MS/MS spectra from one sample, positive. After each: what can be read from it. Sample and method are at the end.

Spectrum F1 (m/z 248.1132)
84.081 | 100 "C5H10N+ (C5H8O6 lost)"; 72.081 | 94 "C4H10N+ (C6H8O6 lost)"; 230.048 | 79; 184.043 | 75; 232.060 | 49; 70.065 | 47 "C4H8N+ (C6H10O6 lost)"; 248.116 | 43 "precursor"; 183.112 | 41; 86.097 | 38 "C5H12N+ (C5H6O6 lost)"; 84.044 | 35 "C4H6NO+ (C6H12O5 lost)"; 86.060 | 26 "C4H8NO+ (C6H10O5 lost)"; 124.087 | 26; 118.086 | 24 "C5H12NO2+ (C5H6O4 lost)"; 231.084 | 22; 183.077 | 22; 116.071 | 21 "C5H10NO2+ (C5H8O4 lost)"; 194.081 | 20 "C10H12NO3+ (3 H2O lost)"; 110.071 | 17; 88.039 | 16 "C3H6NO2+ (C7H12O4 lost)"; 130.086 | 16 "C6H12NO2+ (C4H6O4 lost)"; 102.055 | 15 "C4H8NO2+ (C6H10O4 lost)"; 160.076 | 15
Call: Tentative composition C10H18NO6+. Confidence 0.57. tR 0.6 min.

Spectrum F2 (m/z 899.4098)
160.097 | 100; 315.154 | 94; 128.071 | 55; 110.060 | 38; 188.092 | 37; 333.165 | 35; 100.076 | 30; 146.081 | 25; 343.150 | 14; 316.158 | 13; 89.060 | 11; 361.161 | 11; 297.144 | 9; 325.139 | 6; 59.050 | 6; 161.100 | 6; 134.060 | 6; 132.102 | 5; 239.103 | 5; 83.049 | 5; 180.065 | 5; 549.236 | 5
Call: By mass alone: 146.081 C6H12NO3+, 89.060 C4H9O2+, 59.050 C3H7O+. tR 0.6 min.

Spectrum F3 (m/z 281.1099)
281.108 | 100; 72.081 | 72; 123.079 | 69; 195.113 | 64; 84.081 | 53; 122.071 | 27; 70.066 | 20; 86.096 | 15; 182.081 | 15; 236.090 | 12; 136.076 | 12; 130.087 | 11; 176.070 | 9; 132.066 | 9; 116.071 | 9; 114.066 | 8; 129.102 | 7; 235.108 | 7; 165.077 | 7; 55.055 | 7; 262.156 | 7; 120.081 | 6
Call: Mass differences fit CH3NO to 236.090. By mass alone: 132.066 C5H10NO3+, 120.081 C8H10N+, 116.071 C5H10NO2+, 86.096 C5H12N+, 84.081 C5H10N+, 72.081 C4H10N+, 70.066 C4H8N+, 55.055 C4H7+. tR 0.6 min.

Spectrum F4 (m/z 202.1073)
132.102 | 100 "C6H14NO2+ (C3H2O2 lost)"; 86.097 | 93 "C5H12N+ (C4H4O4 lost)"; 156.138 | 46; 139.075 | 22 "C8H11O2+ (CH5NO2 lost)"; 157.133 | 18; 202.108 | 15 "precursor"; 93.070 | 14 "C7H9+ (C2H7NO4 lost)"; 121.065 | 14 "C8H9O+ (CH7NO3 lost)"; 167.070 | 12 "C9H11O3+ (H2O + NH3 lost)"; 111.044 | 11 "C6H7O2+ (C3H9NO2 lost)"; 84.081 | 10 "C5H10N+ (C4H6O4 lost)"; 70.065 | 10 "C4H8N+ (C5H8O4 lost)"; 72.081 | 9 "C4H10N+ (C5H6O4 lost)"; 149.060 | 9 "C9H9O2+ (2 H2O + NH3 lost)"; 184.097 | 7 "C9H14NO3+ (H2O lost)"; 111.081 | 7 "C7H11O+ (C2H5NO3 lost)"; 132.066 | 7 "C5H10NO3+ (C4H6O lost)"; 125.060 | 6 "C7H9O2+ (C2H7NO2 lost)"; 155.070 | 6 "C8H11O3+ (CH5NO lost)"; 185.081 | 6 "C9H13O4+ (NH3 lost)"; 137.060 | 6 "C8H9O2+ (CH7NO2 lost)"; 142.086 | 6 "C7H12NO2+ (C2H4O2 lost)"
Call: Likely formula C9H15NO4 ([M+H]+, ion C9H16NO4+). Confidence 0.72. tR 0.6 min.

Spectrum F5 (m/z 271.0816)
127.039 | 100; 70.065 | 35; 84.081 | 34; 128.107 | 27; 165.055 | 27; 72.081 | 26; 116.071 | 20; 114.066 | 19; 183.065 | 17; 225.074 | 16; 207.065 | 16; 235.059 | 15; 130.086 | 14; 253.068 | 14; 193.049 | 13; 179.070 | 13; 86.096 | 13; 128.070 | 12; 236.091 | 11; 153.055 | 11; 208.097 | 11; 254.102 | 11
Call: Mass differences fit CH2O2 + H2O to 207.065. By mass alone: 116.071 C5H10NO2+, 84.081 C5H10N+, 70.065 C4H8N+. tR 0.6 min.

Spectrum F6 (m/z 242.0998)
242.100 | 100 "precursor"; 108.044 | 19 "C6H6NO+ (C3H11NaO4 lost)"; 224.091 | 19 "C9H15NNaO4+ (H2O lost)"; 206.045 | 12; 84.081 | 11 "C5H10N+ (C4H7NaO5 lost)"; 178.050 | 11; 165.091 | 10; 153.052 | 9 "C6H10NaO3+ (C3H7NO2 lost)"; 70.065 | 9 "C4H8N+ (C5H9NaO5 lost)"; 112.037 | 9 "C3H7NNaO2+ (C6H10O3 lost)"; 111.044 | 8 "C6H7O2+ (C3H10NNaO3 lost)"; 180.066 | 7; 86.097 | 7 "C5H12N+ (C4H5NaO5 lost)"; 225.160 | 5; 178.086 | 5; 208.061 | 5; 123.044 | 5 "C7H7O2+ (C2H10NNaO3 lost)"; 207.099 | 4; 224.056 | 4; 162.055 | 4; 83.049 | 3 "C5H7O+ (C4H10NNaO4 lost)"; 226.071 | 3
Call: Likely pantothenic acid, CC(C)(CO)C(O)C(=O)NCCC(=O)O (C9H17NO5, [M+Na]+). This scan alone may not settle the call. Confidence 0.72. tR 0.6 min.
Structure candidates for C9H17NO5 [M+Na]+, most likely first: 72% pantothenic acid, CC(C)(CO)C(O)C(=O)NCCC(=O)O; 28% none of these

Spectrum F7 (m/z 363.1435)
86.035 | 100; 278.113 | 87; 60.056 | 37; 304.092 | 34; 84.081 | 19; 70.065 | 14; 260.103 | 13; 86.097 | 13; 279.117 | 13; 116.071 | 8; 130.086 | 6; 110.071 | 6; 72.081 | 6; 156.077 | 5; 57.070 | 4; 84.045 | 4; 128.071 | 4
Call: By mass alone: 116.071 C5H10NO2+, 86.097 C5H12N+, 84.081 C5H10N+, 72.081 C4H10N+, 70.065 C4H8N+. tR 0.7 min.

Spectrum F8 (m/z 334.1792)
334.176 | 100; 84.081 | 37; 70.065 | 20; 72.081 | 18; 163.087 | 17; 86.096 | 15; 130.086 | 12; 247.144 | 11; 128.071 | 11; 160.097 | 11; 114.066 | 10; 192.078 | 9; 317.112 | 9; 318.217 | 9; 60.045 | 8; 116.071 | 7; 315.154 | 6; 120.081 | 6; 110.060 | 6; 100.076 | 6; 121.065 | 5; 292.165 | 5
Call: By mass alone: 120.081 C8H10N+, 116.071 C5H10NO2+, 86.096 C5H12N+, 84.081 C5H10N+, 72.081 C4H10N+, 70.065 C4H8N+, 60.045 C2H6NO+. tR 0.7 min.

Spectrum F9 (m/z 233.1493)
74.060 | 100 "C3H8NO+ (C7H13NO3 lost)"; 132.102 | 28 "C6H14NO2+ (C4H7NO2 lost)"; 86.097 | 23 "C5H12N+ (C5H9NO4 lost)"; 187.144 | 17 "C9H19N2O2+ (CH2O2 lost)"; 146.027 | 15; 233.149 | 13 "precursor"; 70.065 | 11 "C4H8N+ (C6H13NO4 lost)"; 192.032 | 11; 84.081 | 10 "C5H10N+ (C5H11NO4 lost)"; 56.050 | 9 "C3H6N+ (C7H15NO4 lost)"; 186.113 | 8 "C9H16NO3+ (CH5NO lost)"; 198.076 | 8; 97.076 | 6 "C5H9N2+ (C5H12O4 lost)"; 188.119 | 5; 215.139 | 5 "C10H19N2O3+ (H2O lost)"; 85.028 | 5 "C4H5O2+ (C6H16N2O2 lost)"; 150.055 | 5; 84.045 | 4 "C4H6NO+ (C6H15NO3 lost)"; 75.064 | 4; 176.070 | 4
Call: Likely formula C10H20N2O4 ([M+H]+, ion C10H21N2O4+). Confidence 0.93. tR 0.7 min.
Structure candidates for C10H20N2O4 [M+H]+, most likely first: 30% Threonylleucine, CC(C)CC(NC(=O)C(N)C(C)O)C(=O)O; 10% Thr-Ile, CCC(C)C(NC(=O)C(N)C(C)O)C(=O)O; 60% none of these

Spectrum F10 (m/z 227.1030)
182.081 | 100 "C9H12NO3+ (CH3NO lost)"; 70.065 | 70 "C4H8N+ (C6H7NO4 lost)"; 133.032 | 65; 84.081 | 57 "C5H10N+ (C5H5NO4 lost)"; 116.071 | 52 "C5H10NO2+ (C5H5NO2 lost)"; 136.076 | 50 "C8H10NO+ (C2H5NO3 lost)"; 209.092 | 49 "C10H13N2O3+ (H2O lost)"; 140.071 | 48 "C7H10NO2+ (C3H5NO2 lost)"; 227.105 | 41; 149.071 | 31 "C8H9N2O+ (C2H6O3 lost)"; 154.086 | 31 "C8H12NO2+ (C2H3NO2 lost)"; 84.045 | 27 "C4H6NO+ (C6H9NO3 lost)"; 191.082 | 26 "C10H11N2O2+ (2 H2O lost)"; 183.033 | 22; 126.089 | 21; 108.044 | 21 "C6H6NO+ (C4H9NO3 lost)"; 210.076 | 21 "C10H12NO4+ (NH3 lost)"; 164.070 | 21 "C9H10NO2+ (CH5NO2 lost)"; 122.060 | 19 "C7H8NO+ (C3H7NO3 lost)"; 210.123 | 19; 181.097 | 17 "C9H13N2O2+ (CH2O2 lost)"; 126.055 | 14 "C6H8NO2+ (C4H7NO2 lost)"
Call: Likely formula C10H14N2O4 ([M+H]+, ion C10H15N2O4+). Confidence 0.78. tR 0.7 min.

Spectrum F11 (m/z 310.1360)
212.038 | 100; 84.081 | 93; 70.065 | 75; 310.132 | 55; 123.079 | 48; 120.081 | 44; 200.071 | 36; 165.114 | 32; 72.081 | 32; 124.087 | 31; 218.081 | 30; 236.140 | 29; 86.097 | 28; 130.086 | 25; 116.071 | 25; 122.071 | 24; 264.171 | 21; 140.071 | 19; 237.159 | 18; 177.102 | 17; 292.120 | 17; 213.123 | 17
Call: By mass alone: 120.081 C8H10N+, 116.071 C5H10NO2+, 86.097 C5H12N+, 84.081 C5H10N+, 72.081 C4H10N+, 70.065 C4H8N+. tR 0.7 min.

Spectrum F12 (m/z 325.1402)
84.081 | 100 "C5H10N+"; 70.065 | 77 "C4H8N+"; 325.139 | 64 "precursor"; 122.071 | 51; 146.027 | 44; 186.058 | 39; 213.123 | 34 "C10H17N2O3+ (C5H4O3 lost)"; 307.130 | 32 "C15H19N2O5+ (H2O lost)"; 86.097 | 30 "C5H12N+"; 116.071 | 30 "C5H10NO2+"; 110.071 | 26; 180.077 | 25 "C10H12O3+•"; 72.081 | 23 "C4H10N+"; 130.086 | 21 "C6H12NO2+ (C9H9NO4 lost)"; 60.056 | 20; 280.164 | 18; 308.118 | 17; 114.066 | 17; 84.045 | 15 "C4H6NO+"; 211.145 | 14 "C11H19N2O2+ (C4H2O4 lost)"; 146.060 | 14 "C9H8NO+ (C6H13NO5 lost)"; 254.034 | 14
Call: Tentative composition C15H21N2O6+. This scan alone may not settle the call. Confidence 0.72. tR 0.7 min.

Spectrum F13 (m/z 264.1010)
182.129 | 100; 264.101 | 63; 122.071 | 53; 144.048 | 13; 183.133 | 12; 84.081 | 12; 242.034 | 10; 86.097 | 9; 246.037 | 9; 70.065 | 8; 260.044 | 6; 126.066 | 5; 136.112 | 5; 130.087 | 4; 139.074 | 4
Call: By mass alone: 86.097 C5H12N+, 84.081 C5H10N+, 70.065 C4H8N+. Candidate ion formulas, none certain: C9H18N3O4S+, score 0.13. tR 0.7 min.

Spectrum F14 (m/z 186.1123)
140.071 | 100 "C7H10NO2+ (C2H6O lost)"; 168.066 | 88; 69.070 | 70 "C5H9+ (C4H7NO3 lost)"; 100.039 | 56 "C4H6NO2+ (C5H10O lost)"; 186.112 | 51 "precursor"; 130.100 | 44; 126.055 | 39 "C6H8NO2+ (C3H8O lost)"; 163.940 | 22; 157.050 | 18; 84.081 | 16 "C5H10N+ (C4H6O3 lost)"; 84.045 | 16 "C4H6NO+ (C5H10O2 lost)"; 128.951 | 16; 55.935 | 14; 118.050 | 14 "C4H8NO3+ (C5H8 lost)"; 130.050 | 14 "C5H8NO3+ (C4H8 lost)"; 101.023 | 13 "C4H5O3+ (C5H11N lost)"; 84.960 | 13; 123.945 | 12; 181.951 | 12; 112.076 | 12 "C6H10NO+ (C3H6O2 lost)"; 105.935 | 12; 168.102 | 12 "C9H14NO2+ (H2O lost)"
Call: Tentative composition C9H16NO3+. Confidence 0.72. tR 0.7 min.

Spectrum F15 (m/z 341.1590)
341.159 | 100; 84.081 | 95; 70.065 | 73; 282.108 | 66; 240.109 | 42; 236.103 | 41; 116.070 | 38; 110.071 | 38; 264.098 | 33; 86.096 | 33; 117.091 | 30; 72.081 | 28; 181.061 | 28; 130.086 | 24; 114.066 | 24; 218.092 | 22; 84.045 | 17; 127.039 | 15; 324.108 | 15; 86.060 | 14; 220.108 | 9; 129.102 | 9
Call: By mass alone: 116.070 C5H10NO2+, 86.096 C5H12N+, 86.060 C4H8NO+, 84.081 C5H10N+, 84.045 C4H6NO+, 72.081 C4H10N+, 70.065 C4H8N+. tR 0.7 min.

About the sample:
Source: Mus musculus
MS platform: Q Exactive
Preparation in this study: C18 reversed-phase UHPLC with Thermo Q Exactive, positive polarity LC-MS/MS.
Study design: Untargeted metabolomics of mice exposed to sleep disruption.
Strain: C57BL/6N
Treatment: sleep disruption (group not specified)
Method: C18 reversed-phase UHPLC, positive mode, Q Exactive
Title: ONR MouseStudy
Tags: Sleep disruption
